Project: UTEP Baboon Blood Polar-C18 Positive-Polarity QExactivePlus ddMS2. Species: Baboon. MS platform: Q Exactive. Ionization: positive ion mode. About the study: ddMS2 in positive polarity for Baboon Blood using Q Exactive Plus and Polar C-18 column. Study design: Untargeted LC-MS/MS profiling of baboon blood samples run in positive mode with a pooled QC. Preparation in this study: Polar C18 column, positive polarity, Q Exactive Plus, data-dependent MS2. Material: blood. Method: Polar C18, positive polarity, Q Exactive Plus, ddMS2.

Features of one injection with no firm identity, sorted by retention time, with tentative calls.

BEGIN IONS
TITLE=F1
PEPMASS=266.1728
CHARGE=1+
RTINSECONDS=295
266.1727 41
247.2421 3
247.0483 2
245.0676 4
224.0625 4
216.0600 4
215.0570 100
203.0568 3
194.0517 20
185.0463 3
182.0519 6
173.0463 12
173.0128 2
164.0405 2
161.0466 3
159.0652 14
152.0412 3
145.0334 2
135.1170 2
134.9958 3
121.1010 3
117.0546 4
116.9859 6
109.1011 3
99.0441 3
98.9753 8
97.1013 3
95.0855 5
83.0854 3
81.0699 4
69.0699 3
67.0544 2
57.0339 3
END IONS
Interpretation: Composition C13H25NNaO3+; not identified further. This ion alone may not settle the call. Much of the strong signal is not assigned to this ion.

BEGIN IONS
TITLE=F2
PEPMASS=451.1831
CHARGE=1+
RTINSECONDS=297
433.2067 4
275.1121 10 C12H19O7+
160.0688 5
159.0652 100 C7H11O4+
155.0704 5 C8H11O3+
120.0806 4
117.0546 14 C5H9O3+
57.0338 11 C3H5O+
END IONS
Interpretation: Likely formula C19H30O12 ([M+H]+, ion C19H31O12+). Class: Carboxylic acids and derivatives. Confidence 0.89.
Structure candidates for C19H30O12 [M+H]+, most likely first: CC(=O)OCC(COC(C)=O)OCC(COC(COC(C)=O)COC(C)=O)OC(C)=O, p=13% | other, p=87%

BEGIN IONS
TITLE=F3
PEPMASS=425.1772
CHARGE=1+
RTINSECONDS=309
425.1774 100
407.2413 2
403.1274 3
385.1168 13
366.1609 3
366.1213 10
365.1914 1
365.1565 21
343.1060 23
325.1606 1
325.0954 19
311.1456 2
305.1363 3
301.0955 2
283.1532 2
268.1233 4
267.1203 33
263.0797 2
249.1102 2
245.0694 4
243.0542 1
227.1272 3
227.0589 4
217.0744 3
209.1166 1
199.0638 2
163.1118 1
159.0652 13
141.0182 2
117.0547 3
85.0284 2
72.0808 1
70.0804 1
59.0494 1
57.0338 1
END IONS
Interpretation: Neutral losses: C2H4O2 to 365.1565. Small ions: 159.0652 C7H11O4+, 141.0182 C6H5O4+, 117.0547 C5H9O3+, 85.0284 C4H5O2+.

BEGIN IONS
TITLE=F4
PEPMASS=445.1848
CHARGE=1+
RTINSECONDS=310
343.0687 4
159.0651 4 C7H11O4+
149.0597 13 C9H9O2+
147.0651 4 C6H11O4+
135.0804 4
133.0648 11 C9H9O+
129.0546 3
120.0888 8
119.0855 100 C9H11+
111.0441 2
69.0335 7 C4H5O+
END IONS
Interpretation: Likely formula C24H28O8 ([M+H]+, ion C24H29O8+). Confidence 0.76.

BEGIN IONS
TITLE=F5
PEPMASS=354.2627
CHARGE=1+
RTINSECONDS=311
354.2619 100 C20H36NO4+ (precursor)
337.2543 1
335.2200 1
255.2103 1 C19H27+
247.1687 1
241.1949 1 C18H25+
237.1456 2
227.1791 1 C17H23+
215.1788 1
213.1638 1
199.1482 1
175.1484 1 C13H19+
173.1325 1 C13H17+
161.1324 1 C12H17+
159.1168 1 C12H15+
159.0653 1 C7H11O4+
147.1172 1 C11H15+
145.1011 1 C11H13+
133.1012 1 C10H13+
131.0856 1 C10H11+
121.1012 1 C9H13+
119.0853 1 C9H11+
109.1014 1 C8H13+
107.0854 1 C8H11+
105.0699 1 C8H9+
95.0855 1 C7H11+
93.0699 1 C7H9+
81.0699 1 C6H9+
END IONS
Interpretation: Tentative composition C20H36NO4+. Confidence 0.71.

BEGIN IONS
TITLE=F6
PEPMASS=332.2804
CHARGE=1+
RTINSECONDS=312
296.2584 59 C18H34NO2+
280.2346 20
279.2316 100 C18H31O2+
278.2469 16 C18H32NO+
272.1679 69
261.2213 47 C18H29O+
243.2106 20 C18H27+
233.2263 14 C17H29+
203.1069 27
187.1328 22 C10H19O3+
186.1487 17 C10H20NO2+
173.1177 35 C9H17O3+
172.1329 42 C9H18NO2+
155.1430 15 C10H19O+
149.1326 18 C11H17+
141.1273 27 C9H17O+
139.1118 19 C9H15O+
137.1327 14 C10H17+
135.1168 27 C10H15+
127.1117 18 C8H15O+
127.0389 23 C6H7O3+
125.0961 14 C8H13O+
123.1168 25 C9H15+
121.1011 42 C9H13+
109.1012 52 C8H13+
109.0284 21 C6H5O2+
107.0854 28 C8H11+
97.1012 17 C7H13+
95.0855 73 C7H11+
93.0698 22 C7H9+
83.0855 21 C6H11+
81.0699 72 C6H9+
71.0855 21 C5H11+
69.0700 24 C5H9+
67.0543 37 C5H7+
57.0702 34 C4H9+
END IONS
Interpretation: Tentative composition C18H38NO4+. Confidence 0.53.

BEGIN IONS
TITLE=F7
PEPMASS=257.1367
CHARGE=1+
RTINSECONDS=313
257.1381 38 C13H21O5+ (precursor)
160.1049 2
159.1015 27 C8H15O3+
141.0910 8 C8H13O2+
123.0803 4 C8H11O+
97.0647 3
96.0888 6
95.0855 100 C7H11+
81.0699 3
67.0544 4 C5H7+
END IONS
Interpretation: Tentative composition C13H21O5+. Confidence 0.72.

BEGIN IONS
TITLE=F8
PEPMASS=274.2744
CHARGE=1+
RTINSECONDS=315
274.2739 100 C16H36NO2+ (precursor)
257.2669 1
256.2634 4 C16H34NO+
159.0651 16
117.0546 1
106.0862 4
102.0913 1
88.0756 5
71.0855 1 C5H11+
70.0652 1
61.0286 1
57.0701 1 C4H9+
57.0338 4 C3H5O+
END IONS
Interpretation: Composition C16H36NO2+; not identified further. Confidence 0.99.

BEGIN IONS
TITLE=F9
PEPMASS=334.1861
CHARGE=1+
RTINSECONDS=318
258.1418 11
257.1383 83 C13H21O5+
160.0685 6
159.1014 15 C8H15O3+
159.0652 100 C7H11O4+
141.0910 7 C8H13O2+
117.0546 5 C5H9O3+
96.0889 3
95.0855 39 C7H11+
81.0699 3
57.0338 6 C3H5O+
END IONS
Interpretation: Tentative composition C15H28NO7+.

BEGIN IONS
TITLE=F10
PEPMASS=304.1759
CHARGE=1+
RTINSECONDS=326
286.1796 3
177.1023 6
161.0791 6
160.0756 48 C10H10NO+
122.0811 5
114.0630 6
113.0597 100 C6H9O2+
71.0856 2
69.0335 2
57.0702 4
END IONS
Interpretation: Tentative composition C14H26NO6+. This scan alone may not settle the call. Confidence 0.57.

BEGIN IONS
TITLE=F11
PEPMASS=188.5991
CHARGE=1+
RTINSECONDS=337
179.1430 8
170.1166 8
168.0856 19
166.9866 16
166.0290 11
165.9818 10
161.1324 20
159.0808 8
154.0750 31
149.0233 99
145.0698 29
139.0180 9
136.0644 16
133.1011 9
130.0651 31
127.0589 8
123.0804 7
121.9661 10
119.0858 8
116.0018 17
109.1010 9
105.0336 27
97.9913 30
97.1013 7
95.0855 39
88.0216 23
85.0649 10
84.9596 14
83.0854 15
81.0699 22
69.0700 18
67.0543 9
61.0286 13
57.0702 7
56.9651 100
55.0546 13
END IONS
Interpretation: Unknown.

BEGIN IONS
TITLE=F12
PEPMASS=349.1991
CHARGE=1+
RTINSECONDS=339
349.1983 100 C18H30NaO5+ (precursor)
272.1574 6
271.1539 37 C14H23O5+
174.1206 1
173.1172 9 C9H17O3+
160.0684 3
159.0651 36 C7H11O4+
155.1066 3 C9H15O2+
137.0961 1
119.0854 1
117.0545 2 C5H9O3+
110.1044 1
109.1012 13 C8H13+
95.0855 1
67.0543 4 C5H7+
57.0338 3 C3H5O+
END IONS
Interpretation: Tentative composition C18H30NaO5+. This ion alone may not settle the call. Confidence 0.64.

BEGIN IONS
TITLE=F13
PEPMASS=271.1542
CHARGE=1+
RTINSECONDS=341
271.1543 69 C14H23O5+ (precursor)
254.2477 3
235.1689 4
189.1637 3
174.1207 4
173.1172 48 C9H17O3+
155.1066 15 C9H15O2+
137.0961 7 C9H13O+
135.0028 3
133.1012 3
119.0855 9 C9H11+
111.0804 4 C7H11O+
110.1045 9
109.1012 100 C8H13+
107.0856 2
95.0855 8 C7H11+
93.0699 5 C7H9+
91.0542 4 C7H7+
85.0648 3
83.0855 7 C6H11+
81.0699 7 C6H9+
71.0492 3
69.0700 2
68.0577 2
67.0543 49 C5H7+
59.0494 4 C3H7O+
57.0338 3
55.0545 2
END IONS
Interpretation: Likely formula C14H22O5 ([M+H]+, ion C14H23O5+). Class: Fatty Acyls. Confidence 0.78.

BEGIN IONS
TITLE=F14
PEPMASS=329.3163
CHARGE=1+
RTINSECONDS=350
329.3159 18 C19H41N2O2+ (precursor)
313.2193 6
269.2668 18
268.2634 100 C17H34NO+
217.1949 2
193.1952 6
109.1012 2
98.9842 5
95.0855 4
87.0441 2
83.0855 2
81.0699 4
END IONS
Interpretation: [M+H]+ of C19H40N2O2; probably N,N-dimethyl-3-(tetradecanoylamino)propan-1-amine oxide, CCCCCCCCCCCCCC(=O)NCCC[N+](C)(C)[O-] or a near isomer. Class: Fatty Acyls. Confidence 0.70.
Structure candidates for C19H40N2O2 [M+H]+, most likely first: N,N-dimethyl-3-(tetradecanoylamino)propan-1-amine oxide, CCCCCCCCCCCCCC(=O)NCCC[N+](C)(C)[O-], p=70% | other, p=30%

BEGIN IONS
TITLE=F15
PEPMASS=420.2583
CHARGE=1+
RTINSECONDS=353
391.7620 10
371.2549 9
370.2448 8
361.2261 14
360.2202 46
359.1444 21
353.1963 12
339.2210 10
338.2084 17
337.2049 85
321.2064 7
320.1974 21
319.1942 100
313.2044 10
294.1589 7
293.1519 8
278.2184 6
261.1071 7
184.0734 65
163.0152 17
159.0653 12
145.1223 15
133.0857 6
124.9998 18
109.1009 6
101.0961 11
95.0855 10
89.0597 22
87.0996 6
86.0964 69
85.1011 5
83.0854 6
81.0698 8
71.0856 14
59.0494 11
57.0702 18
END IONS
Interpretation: Small ions: 159.0653 C7H11O4+, 145.1223 C8H17O2+, 133.0857 C6H13O3+, 109.1009 C8H13+, 101.0961 C6H13O+, 95.0855 C7H11+, 89.0597 C4H9O2+, 86.0964 C5H12N+, 85.1011 C6H13+, 83.0854 C6H11+, 81.0698 C6H9+, 71.0856 C5H11+, 59.0494 C3H7O+, 57.0702 C4H9+. Commonly read as 89.0597 (polyethylene glycol unit), though other structures fit.

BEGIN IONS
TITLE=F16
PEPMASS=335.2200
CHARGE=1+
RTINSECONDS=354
335.2181 100 C18H32NaO4+ (precursor)
317.2092 3 C18H30NaO3+
299.1982 1
295.1874 2 C15H28NaO4+
293.2073 2
291.1926 1 C16H28NaO3+
161.1320 1 C12H17+
159.0651 4 C7H11O4+
151.1115 1 C10H15O+
135.0798 1 C9H11O+
123.0798 1 C8H11O+
123.0435 1 C7H7O2+
121.1010 1 C9H13+
109.1007 1 C8H13+
95.0851 2 C7H11+
81.0695 2 C6H9+
71.0492 1 C4H7O+
69.0699 1 C5H9+
57.0699 1 C4H9+
END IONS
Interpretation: Tentative composition C18H32NaO4+. This spectrum alone may not be enough to confirm it. Confidence 0.66.
